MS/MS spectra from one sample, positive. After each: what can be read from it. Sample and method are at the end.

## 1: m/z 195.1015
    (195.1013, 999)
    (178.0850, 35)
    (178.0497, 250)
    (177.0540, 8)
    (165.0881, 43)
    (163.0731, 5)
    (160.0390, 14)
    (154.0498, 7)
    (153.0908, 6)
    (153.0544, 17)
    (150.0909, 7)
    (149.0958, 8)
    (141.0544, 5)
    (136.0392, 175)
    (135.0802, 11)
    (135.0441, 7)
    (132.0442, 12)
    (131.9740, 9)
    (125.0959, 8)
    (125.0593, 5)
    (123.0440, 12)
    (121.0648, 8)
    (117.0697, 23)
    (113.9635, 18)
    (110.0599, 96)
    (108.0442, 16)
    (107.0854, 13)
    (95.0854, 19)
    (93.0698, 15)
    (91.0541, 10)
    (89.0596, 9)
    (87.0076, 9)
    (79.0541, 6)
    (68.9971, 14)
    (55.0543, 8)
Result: Best ion formula, uncertain: C11H15O3+. This scan alone may not settle the call. Elutes at 1.3 min.

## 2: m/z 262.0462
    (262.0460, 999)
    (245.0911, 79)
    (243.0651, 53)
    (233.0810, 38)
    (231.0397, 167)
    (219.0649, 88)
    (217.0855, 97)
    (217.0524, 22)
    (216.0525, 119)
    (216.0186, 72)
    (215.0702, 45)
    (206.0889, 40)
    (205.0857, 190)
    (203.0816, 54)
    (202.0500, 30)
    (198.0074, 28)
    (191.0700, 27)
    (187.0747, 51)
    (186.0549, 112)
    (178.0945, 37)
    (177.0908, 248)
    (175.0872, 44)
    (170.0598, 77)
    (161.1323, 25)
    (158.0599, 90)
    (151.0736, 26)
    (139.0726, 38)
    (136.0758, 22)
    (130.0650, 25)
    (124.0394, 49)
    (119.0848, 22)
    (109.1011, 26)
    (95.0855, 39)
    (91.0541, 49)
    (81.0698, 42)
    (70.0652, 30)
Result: By mass alone: 136.0758 C8H10NO+, 124.0394 C6H6NO2+, 109.1011 C8H13+, 95.0855 C7H11+, 91.0541 C7H7+, 81.0698 C6H9+, 70.0652 C4H8N+. Elutes at 1.2 min.

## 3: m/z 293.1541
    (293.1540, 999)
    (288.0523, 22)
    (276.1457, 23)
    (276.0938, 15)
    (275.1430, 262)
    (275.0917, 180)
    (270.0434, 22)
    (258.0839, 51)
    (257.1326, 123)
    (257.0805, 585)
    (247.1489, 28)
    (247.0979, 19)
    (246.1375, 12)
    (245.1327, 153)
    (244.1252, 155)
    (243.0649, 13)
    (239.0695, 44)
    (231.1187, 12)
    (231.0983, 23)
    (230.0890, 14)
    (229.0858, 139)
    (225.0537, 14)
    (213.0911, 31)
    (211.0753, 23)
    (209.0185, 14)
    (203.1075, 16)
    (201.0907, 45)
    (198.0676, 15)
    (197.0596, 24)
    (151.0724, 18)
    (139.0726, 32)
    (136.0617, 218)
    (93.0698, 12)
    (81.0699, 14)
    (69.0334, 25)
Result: Neutral losses: H2O to 275.1430, 2 H2O to 257.1326. By mass alone: 136.0617 C5H6N5+. Elutes at 1.3 min.

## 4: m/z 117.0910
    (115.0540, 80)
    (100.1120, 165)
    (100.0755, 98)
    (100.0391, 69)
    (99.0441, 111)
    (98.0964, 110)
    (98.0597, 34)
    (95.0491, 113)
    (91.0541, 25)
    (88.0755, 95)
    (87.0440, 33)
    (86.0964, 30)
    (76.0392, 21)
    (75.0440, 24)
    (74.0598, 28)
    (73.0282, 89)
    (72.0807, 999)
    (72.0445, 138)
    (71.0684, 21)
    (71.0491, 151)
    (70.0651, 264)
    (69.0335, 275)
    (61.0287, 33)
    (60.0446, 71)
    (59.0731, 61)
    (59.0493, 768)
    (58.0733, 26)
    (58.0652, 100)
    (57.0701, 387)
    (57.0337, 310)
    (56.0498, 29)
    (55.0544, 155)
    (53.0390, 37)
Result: Possibly a dimer of the ion at 59.0493. Neutral losses: C2H6O to 71.0491, C2H4O2 to 57.0701. By mass alone: 88.0755 C4H10NO+, 73.0282 C3H5O2+, 72.0807 C4H10N+, 72.0445 C3H6NO+, 71.0491 C4H7O+, 70.0651 C4H8N+, 60.0446 C2H6NO+, 59.0493 C3H7O+, 58.0652 C3H8N+, 57.0701 C4H9+, 57.0337 C3H5O+, 55.0544 C4H7+. Elutes at 1.5 min.

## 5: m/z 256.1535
    (239.0706, 144)
    (237.1021, 144)
    (233.0103, 332)
    (229.0853, 125)
    (219.2103, 113)
    (211.0958, 999) (C11H15O4+ loss of C2H7N)
    (209.1282, 124)
    (177.1023, 142)
    (163.0729, 156)
    (159.1166, 147) (C12H15+ loss of CH7NO4)
    (149.1325, 126) (C11H17+)
    (135.1166, 204) (C10H15+)
    (125.0959, 133) (C8H13O+)
    (123.1166, 136)
    (123.0441, 218) (C7H7O2+)
    (121.1013, 217)
    (119.0854, 109) (C9H11+)
    (111.0801, 134) (C7H11O+)
    (110.0599, 123)
    (109.1011, 244) (C8H13+)
    (107.0853, 178) (C8H11+)
    (99.0440, 121) (C5H7O2+)
    (97.1008, 182) (C7H13+)
    (97.0647, 162) (C6H9O+)
    (95.0854, 330) (C7H11+)
    (93.0698, 171) (C7H9+)
    (85.0648, 122) (C5H9O+)
    (83.0854, 293) (C6H11+)
    (81.0699, 300) (C6H9+)
    (79.0542, 111) (C6H7+)
    (72.0807, 365)
    (71.0855, 160) (C5H11+)
    (69.0698, 334) (C5H9+)
    (67.0543, 141) (C5H7+)
    (57.0701, 356) (C4H9+)
    (55.0545, 184) (C4H7+)
Result: Best ion formula, uncertain: C13H22NO4+. Confidence 0.77. Elutes at 1.6 min.

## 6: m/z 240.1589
    (222.0833, 23)
    (222.0219, 73)
    (199.1157, 328)
    (198.1124, 999) (C10H16NO3+ loss of C3H6)
    (195.1219, 49)
    (195.1015, 335) (C11H15O3+ loss of C2H7N)
    (194.0269, 79)
    (182.0891, 21)
    (181.0856, 94) (C10H13O3+ loss of C3H9N)
    (180.1014, 46) (C10H14NO2+ loss of C3H8O)
    (178.0327, 30)
    (154.0951, 25)
    (153.0908, 115) (C9H13O2+ loss of C4H9NO)
    (142.0499, 57) (C6H8NO3+ loss of C7H14)
    (139.0751, 38)
    (139.0388, 43) (C7H7O3+)
    (137.0600, 22)
    (135.0805, 33)
    (133.1007, 22)
    (133.0859, 36)
    (125.0597, 48) (C7H9O2+)
    (125.0233, 45) (C6H5O3+)
    (121.0648, 23)
    (115.0388, 22)
    (111.0804, 25)
    (110.0600, 35)
    (109.1010, 31)
    (107.0858, 25)
    (103.0389, 31)
    (95.0856, 34)
    (95.0491, 20)
    (89.0596, 62)
    (81.0699, 30)
    (69.0700, 23)
    (57.0702, 37)
Result: C13H22NO3+; most likely C13H21NO3 as [M+H]+. No structure assigned. This scan alone may not settle the call. Confidence 0.71. Elutes at 2.1 min.

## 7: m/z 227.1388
    (227.1402, 720) (precursor)
    (209.1163, 390)
    (195.0989, 80)
    (191.1057, 62)
    (186.9558, 69)
    (183.0648, 62)
    (181.9505, 104)
    (181.1336, 485) (C10H17N2O+ loss of CH2O2)
    (181.0495, 73)
    (167.1064, 218) (C10H15O2+ loss of CH4N2O)
    (167.0700, 323) (C9H11O3+ loss of C2H8N2)
    (165.0881, 259)
    (163.9400, 105)
    (163.1116, 85)
    (163.0739, 58)
    (153.1386, 91) (C9H17N2+ loss of C2H2O3)
    (151.0730, 96)
    (149.0960, 98) (C10H13O+ loss of CH6N2O2)
    (146.9615, 51)
    (139.0752, 111) (C8H11O2+ loss of C3H8N2O)
    (139.0388, 68) (C7H7O3+ loss of C4H12N2)
    (135.1167, 43) (C10H15+ loss of CH4N2O3)
    (125.0597, 69) (C7H9O2+)
    (121.1010, 60)
    (114.0549, 146) (C5H8NO2+)
    (113.0707, 102) (C5H9N2O+)
    (107.0854, 57) (C8H11+)
    (100.1119, 43) (C6H14N+)
    (95.0855, 50) (C7H11+)
    (93.0698, 45) (C7H9+)
    (90.9766, 67)
    (86.0963, 999) (C5H12N+)
    (81.0697, 46) (C6H9+)
    (70.0652, 52) (C4H8N+)
    (69.0699, 64) (C5H9+)
    (68.0494, 82) (C4H6N+)
Result: C11H19N2O3+; most likely C11H18N2O3 as [M+H]+. No structure assigned. Likely class: Carboxylic acids and derivatives. Confidence 0.84. Elutes at 2.2 min.

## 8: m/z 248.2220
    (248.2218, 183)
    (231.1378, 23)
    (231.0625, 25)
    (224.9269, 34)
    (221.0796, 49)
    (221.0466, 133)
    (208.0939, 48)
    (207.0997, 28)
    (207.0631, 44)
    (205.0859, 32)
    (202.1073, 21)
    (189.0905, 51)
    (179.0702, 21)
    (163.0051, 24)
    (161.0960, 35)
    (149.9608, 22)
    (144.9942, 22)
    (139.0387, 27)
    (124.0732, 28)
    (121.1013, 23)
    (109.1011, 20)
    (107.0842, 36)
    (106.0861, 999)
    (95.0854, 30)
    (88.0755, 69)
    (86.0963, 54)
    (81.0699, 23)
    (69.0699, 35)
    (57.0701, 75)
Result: Tentative formulas, best first: C13H30NO3+ 0.26. By mass alone: 106.0861 C4H12NO2+, 88.0755 C4H10NO+, 86.0963 C5H12N+, 57.0701 C4H9+. Elutes at 1.6 min.

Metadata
Sample origin: Alternaria
Acquired on: Q Exactive
Sample metadata: extract: ethyl acetate; material: fungal culture extract; method: C18 reverse phase, positive ESI, Q Exactive; time: 3 weeks
Dataset: Chemical and Genetic Fungal Diversity
Keywords: LCMS, ALTERNARIA
Repository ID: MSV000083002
